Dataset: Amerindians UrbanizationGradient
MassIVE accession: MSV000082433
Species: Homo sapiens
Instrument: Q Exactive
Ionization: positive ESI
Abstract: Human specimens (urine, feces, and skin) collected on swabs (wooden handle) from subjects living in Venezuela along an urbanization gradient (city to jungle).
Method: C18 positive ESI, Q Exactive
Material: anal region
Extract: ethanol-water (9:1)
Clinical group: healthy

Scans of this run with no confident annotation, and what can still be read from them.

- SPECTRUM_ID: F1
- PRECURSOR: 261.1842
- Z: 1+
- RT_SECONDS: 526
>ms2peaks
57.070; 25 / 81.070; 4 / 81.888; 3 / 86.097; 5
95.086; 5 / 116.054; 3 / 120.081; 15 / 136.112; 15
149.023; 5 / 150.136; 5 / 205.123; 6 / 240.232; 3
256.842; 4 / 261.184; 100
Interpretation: Neutral losses: C4H8 to 205.123. Low-mass fragments fit 95.086 C7H11+, 86.097 C5H12N+, 81.070 C6H9+, 57.070 C4H9+.

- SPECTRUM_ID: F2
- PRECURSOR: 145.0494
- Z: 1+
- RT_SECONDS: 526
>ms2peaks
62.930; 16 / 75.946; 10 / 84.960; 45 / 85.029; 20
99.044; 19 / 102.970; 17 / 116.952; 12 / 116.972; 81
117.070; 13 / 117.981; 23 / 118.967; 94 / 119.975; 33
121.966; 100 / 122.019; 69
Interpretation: Ion formula C6H9O4+; adduct and structure open. Much of the strong signal is not assigned to this ion.

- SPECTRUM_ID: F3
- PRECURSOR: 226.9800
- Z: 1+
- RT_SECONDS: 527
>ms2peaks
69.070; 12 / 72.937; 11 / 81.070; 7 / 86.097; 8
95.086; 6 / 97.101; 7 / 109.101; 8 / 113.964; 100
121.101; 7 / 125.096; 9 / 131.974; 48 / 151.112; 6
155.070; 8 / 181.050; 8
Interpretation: Likely iron adduct ion: FeC8H10NOCl+.

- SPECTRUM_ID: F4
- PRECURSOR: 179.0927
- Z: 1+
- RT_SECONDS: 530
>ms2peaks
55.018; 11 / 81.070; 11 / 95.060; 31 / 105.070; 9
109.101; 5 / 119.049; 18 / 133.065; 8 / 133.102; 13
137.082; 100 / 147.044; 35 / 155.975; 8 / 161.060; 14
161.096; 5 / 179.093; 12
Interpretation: Ion C8H11N4O+, likely [M+H]+ of C8H10N4O; structure open. A better scan would help confirm this.
Annotated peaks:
- m/z 55.018 C3H3O+
- m/z 81.070 C6H9+
- m/z 95.060 C5H7N2+
- m/z 137.082 C6H9N4+
- m/z 179.093 C8H11N4O+ (precursor)

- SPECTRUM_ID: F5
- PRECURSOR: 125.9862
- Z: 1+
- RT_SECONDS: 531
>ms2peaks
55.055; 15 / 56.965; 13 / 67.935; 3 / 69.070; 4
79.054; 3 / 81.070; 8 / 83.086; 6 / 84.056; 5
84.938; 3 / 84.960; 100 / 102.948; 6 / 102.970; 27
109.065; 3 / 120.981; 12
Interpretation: Reads as inorganic or metal-containing ion. A better scan would help confirm this.

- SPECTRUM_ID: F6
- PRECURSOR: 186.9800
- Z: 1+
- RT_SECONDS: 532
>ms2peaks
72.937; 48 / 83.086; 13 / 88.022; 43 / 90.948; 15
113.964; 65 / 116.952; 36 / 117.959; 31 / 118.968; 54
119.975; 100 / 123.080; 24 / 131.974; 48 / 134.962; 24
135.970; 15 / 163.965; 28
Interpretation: Reads as inorganic or metal-containing ion.

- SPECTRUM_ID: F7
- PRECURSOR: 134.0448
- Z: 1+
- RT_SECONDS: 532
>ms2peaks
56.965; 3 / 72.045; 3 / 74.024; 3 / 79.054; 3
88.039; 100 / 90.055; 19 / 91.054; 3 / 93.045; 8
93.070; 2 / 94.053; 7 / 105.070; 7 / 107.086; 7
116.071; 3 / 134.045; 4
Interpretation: [M+H]+ of C4H7NO4; best candidate, uncertain: Aspartic acid, NC(CC(=O)O)C(=O)O. Likely class: Carboxylic acids and derivatives.
Structure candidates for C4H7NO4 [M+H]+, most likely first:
- Aspartic acid, NC(CC(=O)O)C(=O)O (69%)
- 2-(carboxyamino)propanoic acid, CC(NC(=O)O)C(=O)O (4%)
- other (27%)
Annotated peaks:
- m/z 88.039 C3H6NO2+
- m/z 90.055 C3H8NO2+
- m/z 134.045 C4H8NO4+ (precursor)

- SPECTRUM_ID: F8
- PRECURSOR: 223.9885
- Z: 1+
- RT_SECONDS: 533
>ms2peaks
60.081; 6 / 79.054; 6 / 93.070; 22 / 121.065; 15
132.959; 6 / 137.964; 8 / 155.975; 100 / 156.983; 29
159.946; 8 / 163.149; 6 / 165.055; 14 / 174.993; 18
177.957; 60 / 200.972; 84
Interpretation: Reads as inorganic or metal-containing ion.
